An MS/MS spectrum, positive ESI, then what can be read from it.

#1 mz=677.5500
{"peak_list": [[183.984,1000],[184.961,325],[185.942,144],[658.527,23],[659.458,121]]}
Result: Reads as inorganic or metal-containing ion. A better scan would help confirm this. It comes off at 15.9 min.

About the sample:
MS platform: LTQ Velos ETD
Study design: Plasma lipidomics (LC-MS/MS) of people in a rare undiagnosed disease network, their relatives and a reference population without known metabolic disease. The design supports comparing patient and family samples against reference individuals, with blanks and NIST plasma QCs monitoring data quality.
Run type: pooled QC
Method: LC-MS/MS lipidomics positive mode
Data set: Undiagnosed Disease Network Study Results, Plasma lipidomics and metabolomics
